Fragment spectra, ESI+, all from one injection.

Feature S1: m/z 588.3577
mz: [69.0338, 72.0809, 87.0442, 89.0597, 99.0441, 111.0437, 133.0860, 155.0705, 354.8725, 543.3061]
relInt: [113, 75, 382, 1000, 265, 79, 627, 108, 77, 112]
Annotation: Likely formula C26H50O13 ([M+NH4]+, ion C26H54NO13+). (p = 0.83). Retention time: 2.8 min.
Peak formulas, by exact mass: m/z 69.0338 C4H5O+ | m/z 87.0442 C4H7O2+ | m/z 89.0597 C4H9O2+ | m/z 99.0441 C5H7O2+ | m/z 111.0437 C6H7O2+ | m/z 133.0860 C6H13O3+ | m/z 155.0705 C8H11O3+

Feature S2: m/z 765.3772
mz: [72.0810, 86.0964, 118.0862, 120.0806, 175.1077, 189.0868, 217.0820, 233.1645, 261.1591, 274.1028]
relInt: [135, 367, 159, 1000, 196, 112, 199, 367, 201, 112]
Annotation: Likely formula C34H52N8O12 ([M+H]+, ion C34H53N8O12+). (p = 0.88). Retention time: 2.8 min.
Peak formulas, by exact mass: m/z 72.0810 C4H10N+ | m/z 86.0964 C5H12N+ | m/z 118.0862 C5H12NO2+ | m/z 120.0806 C8H10N+ | m/z 175.1077 C7H15N2O3+ | m/z 189.0868 C7H13N2O4+ | m/z 217.0820 C8H13N2O5+ | m/z 233.1645 C14H21N2O+ | m/z 261.1591 C15H21N2O2+ | m/z 274.1028 C10H16N3O6+

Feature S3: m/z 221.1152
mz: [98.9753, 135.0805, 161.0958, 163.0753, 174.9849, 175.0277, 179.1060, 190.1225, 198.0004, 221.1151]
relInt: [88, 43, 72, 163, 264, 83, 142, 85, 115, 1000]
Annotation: Unassigned. Retention time: 2.8 min.

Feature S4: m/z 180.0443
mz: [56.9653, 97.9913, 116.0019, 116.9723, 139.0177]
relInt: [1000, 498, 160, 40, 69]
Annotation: Reads as calcium adduct ion (CaC6H10N3O+). (p = 0.94). Retention time: 2.7 min.

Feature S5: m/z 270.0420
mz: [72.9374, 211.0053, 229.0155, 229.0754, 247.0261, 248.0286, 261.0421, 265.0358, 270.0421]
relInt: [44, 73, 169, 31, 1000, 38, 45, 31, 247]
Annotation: Reads as metal adduct ion. (p = 0.51). Retention time: 2.7 min.

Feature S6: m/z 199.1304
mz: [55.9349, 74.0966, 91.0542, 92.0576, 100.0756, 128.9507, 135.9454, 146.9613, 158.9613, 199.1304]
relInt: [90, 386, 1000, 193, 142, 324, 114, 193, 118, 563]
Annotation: Ion formula probably C14H16N+. What was isolated is the M+1 isotope of that ion. Retention time: 2.8 min.

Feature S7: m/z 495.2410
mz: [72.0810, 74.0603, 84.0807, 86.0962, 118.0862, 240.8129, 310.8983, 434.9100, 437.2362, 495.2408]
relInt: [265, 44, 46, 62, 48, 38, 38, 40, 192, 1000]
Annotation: Fragments with one fitting formula: 118.0862 C5H12NO2+, 86.0962 C5H12N+, 84.0807 C5H10N+, 74.0603 C3H8NO+, 72.0810 C4H10N+. Commonly read as 86.0962 (leucine or isoleucine immonium), 84.0807 (lysine or pipecolate immonium), though other structures fit. Retention time: 2.8 min.

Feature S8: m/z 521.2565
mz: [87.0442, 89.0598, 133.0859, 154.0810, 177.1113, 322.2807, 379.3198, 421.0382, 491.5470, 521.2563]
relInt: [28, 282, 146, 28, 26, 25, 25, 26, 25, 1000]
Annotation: Likely formula C22H42O12 ([M+Na]+, ion C22H42NaO12+). Another ion of the same compound would help confirm this. (p = 0.87). Retention time: 2.7 min.
Peak formulas, by exact mass: m/z 87.0442 C4H7O2+ | m/z 89.0598 C4H9O2+ | m/z 133.0859 C6H13O3+ | m/z 177.1113 C8H17O4+ | m/z 521.2563 precursor

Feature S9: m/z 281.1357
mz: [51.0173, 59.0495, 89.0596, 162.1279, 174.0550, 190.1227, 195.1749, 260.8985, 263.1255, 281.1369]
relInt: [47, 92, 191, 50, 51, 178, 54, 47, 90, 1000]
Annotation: Ion formula probably C13H22NaO5+. Another ion of the same compound would help confirm this. Retention time: 2.8 min.

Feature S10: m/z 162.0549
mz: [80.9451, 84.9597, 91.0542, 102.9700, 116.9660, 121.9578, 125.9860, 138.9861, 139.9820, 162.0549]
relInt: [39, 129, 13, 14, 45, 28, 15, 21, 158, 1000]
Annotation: Reads as magnesium adduct ion (MgC3H12N3OS+). (p = 0.56). Retention time: 2.8 min.

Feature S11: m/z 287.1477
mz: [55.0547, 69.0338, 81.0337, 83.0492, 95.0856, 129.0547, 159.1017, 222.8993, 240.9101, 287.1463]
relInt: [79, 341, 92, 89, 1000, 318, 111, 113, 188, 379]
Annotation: Fragments with one fitting formula: 159.1017 C8H15O3+, 129.0547 C6H9O3+, 95.0856 C7H11+, 83.0492 C5H7O+, 81.0337 C5H5O+, 69.0338 C4H5O+, 55.0547 C4H7+. Candidate ion formulas, none certain: C14H23O6+ (61% of fragment height). Retention time: 2.8 min.

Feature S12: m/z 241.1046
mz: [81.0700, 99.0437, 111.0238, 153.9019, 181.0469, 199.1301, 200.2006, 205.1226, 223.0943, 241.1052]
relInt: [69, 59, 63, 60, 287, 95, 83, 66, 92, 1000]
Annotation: Ion formula probably C10H18NaO5+. (p = 0.66). Retention time: 2.8 min.
Peak formulas, by exact mass: m/z 81.0700 C6H9+ | m/z 99.0437 C5H7O2+ | m/z 181.0469 C7H10NaO4+ (loss of C3H8O) | m/z 223.0943 C10H16NaO4+ (loss of H2O) | m/z 241.1052 precursor

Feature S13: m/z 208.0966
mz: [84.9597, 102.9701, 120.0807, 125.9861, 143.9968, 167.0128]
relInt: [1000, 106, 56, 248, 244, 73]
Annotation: Reads as calcium adduct ion (CaC5H18N3O3+). (p = 0.67). Retention time: 2.7 min.

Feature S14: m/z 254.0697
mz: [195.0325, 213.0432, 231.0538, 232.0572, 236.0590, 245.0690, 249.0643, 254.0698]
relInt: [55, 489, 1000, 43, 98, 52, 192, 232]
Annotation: Reads as metal adduct ion. (p = 0.73). Retention time: 2.7 min.

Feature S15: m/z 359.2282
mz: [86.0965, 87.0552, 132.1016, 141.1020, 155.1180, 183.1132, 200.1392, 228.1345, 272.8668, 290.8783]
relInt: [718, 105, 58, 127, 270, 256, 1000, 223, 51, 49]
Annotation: Tentatively Asn-Leu-Ile, CCC(C)C(NC(=O)C(CC(C)C)NC(=O)C(N)CC(N)=O)C(=O)O or a related isomer (C16H30N4O5, [M+H]+). (p = 0.52). Retention time: 2.7 min.
Peak formulas, by exact mass: m/z 86.0965 C5H12N+ | m/z 87.0552 C3H7N2O+ | m/z 132.1016 C6H14NO2+ | m/z 141.1020 C7H13N2O+ | m/z 155.1180 C8H15N2O+ | m/z 183.1132 C9H15N2O2+ | m/z 200.1392 C9H18N3O2+ | m/z 228.1345 C10H18N3O3+

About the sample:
Organism: Mus musculus
Acquired on: Q Exactive
Preparation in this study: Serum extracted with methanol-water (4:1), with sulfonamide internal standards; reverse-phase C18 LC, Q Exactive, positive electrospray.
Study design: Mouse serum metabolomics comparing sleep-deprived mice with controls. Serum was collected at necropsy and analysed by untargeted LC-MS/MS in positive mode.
Extract: methanol-water (4:1)
Material: serum
Treatment: sleep deprivation
Strain: C57BL/6N
Method: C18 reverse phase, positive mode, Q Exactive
Study: ONR Primary - plasma
